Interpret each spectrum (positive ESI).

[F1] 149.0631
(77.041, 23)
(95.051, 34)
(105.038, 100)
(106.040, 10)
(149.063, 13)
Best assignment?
Formula candidates: C6H13O2S+ (score 0.56, explains 88%). If C6H13O2S+: assigned ions: 105.038 C4H9OS+, 95.051 C6H7O+, 77.041 C3H9S+. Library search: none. RT 4.6 min.

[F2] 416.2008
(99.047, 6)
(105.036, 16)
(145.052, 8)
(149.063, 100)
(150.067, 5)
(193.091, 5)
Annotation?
Formula candidates: C22H30N3O3S+ (score 0.29, explains 92%). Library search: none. RT 4.5 min.

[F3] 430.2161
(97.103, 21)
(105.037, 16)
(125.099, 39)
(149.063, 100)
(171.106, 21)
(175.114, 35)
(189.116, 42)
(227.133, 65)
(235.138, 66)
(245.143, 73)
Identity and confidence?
By mass alone: 97.103 C7H13+. Formula candidates: C23H32N3O3S+ (score 0.13, explains 87%). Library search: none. RT 4.8 min.

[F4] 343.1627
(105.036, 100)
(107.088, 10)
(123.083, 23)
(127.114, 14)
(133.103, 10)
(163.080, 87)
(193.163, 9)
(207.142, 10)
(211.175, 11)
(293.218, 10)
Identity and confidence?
No formula scored well. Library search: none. RT 4.3 min.

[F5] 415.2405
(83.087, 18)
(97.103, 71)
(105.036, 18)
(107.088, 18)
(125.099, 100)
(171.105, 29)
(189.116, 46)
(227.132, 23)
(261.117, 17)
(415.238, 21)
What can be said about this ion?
By mass alone: 125.099 C8H13O+, 107.088 C8H11+, 97.103 C7H13+, 83.087 C6H11+. Formula candidates: C24H35N2O2S+ (score 0.09, explains 94%). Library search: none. RT 4.8 min.

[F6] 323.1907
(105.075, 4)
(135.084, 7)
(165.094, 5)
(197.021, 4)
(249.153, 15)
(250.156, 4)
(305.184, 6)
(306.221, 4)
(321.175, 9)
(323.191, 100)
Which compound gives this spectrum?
Losses from the precursor: H2O to 305.184. Formula candidates: C15H31O5S+ (score 0.09, explains 55%). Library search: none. RT 4.1 min.

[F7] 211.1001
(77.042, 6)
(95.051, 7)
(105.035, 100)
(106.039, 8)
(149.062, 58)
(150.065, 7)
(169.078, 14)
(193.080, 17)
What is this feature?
By mass alone: 95.051 C6H7O+. Formula candidates: C8H19O4S+ (score 0.23, explains 60%). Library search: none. RT 4.8 min.

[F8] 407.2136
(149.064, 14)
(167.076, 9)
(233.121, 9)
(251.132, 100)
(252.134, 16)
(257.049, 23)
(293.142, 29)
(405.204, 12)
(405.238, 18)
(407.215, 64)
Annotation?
Formula candidates: C22H29F2N2O3+ (score 0.83, explains 82%). The first would be C22H28F2N2O3 as [M+H]+. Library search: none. RT 4.2 min.

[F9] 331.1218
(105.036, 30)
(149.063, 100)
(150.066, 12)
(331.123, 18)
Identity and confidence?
Tentative composition C18H19O6+. A better scan would help confirm this. Some main peaks are unassigned, so the spectrum may be mixed. RT 4.8 min.

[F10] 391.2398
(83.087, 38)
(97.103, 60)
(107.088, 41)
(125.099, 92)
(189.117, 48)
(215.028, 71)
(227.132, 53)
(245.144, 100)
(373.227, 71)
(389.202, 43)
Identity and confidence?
By mass alone: 97.103 C7H13+, 83.087 C6H11+. No formula scored well. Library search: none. RT 4.4 min.

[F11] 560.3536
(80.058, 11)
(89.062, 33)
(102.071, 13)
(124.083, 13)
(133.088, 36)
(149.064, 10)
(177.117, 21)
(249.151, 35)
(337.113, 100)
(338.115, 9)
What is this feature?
By mass alone: 89.062 C4H9O2+. No formula scored well. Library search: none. RT 4.0 min.

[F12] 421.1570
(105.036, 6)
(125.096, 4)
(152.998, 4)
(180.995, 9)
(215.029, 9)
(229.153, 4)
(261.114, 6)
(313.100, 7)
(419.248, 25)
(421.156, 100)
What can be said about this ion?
No formula scored well. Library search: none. RT 4.5 min.

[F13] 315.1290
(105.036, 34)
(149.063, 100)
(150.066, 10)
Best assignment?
Formula candidates: C16H19N4OS+ (score 0.09, explains 77%). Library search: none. RT 4.7 min.

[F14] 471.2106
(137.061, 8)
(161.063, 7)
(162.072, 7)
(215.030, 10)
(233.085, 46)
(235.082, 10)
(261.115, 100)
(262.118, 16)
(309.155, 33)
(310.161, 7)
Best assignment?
Ion C23H32N2NaO7+, likely [M+Na]+ of C23H32N2O7; structure open. Another ion of the same compound would help confirm this. RT 4.5 min.
Peak assignments: 137.061 C8H9O2+ | 261.115 C15H17O4+

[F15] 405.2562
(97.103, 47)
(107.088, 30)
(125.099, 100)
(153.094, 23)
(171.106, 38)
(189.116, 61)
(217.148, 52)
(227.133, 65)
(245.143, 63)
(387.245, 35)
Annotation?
Losses from the precursor: H2O to 387.245. By mass alone: 107.088 C8H11+, 97.103 C7H13+. No formula scored well. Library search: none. RT 4.7 min.

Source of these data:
Species: Homo sapiens
MS platform: maXis
Preparation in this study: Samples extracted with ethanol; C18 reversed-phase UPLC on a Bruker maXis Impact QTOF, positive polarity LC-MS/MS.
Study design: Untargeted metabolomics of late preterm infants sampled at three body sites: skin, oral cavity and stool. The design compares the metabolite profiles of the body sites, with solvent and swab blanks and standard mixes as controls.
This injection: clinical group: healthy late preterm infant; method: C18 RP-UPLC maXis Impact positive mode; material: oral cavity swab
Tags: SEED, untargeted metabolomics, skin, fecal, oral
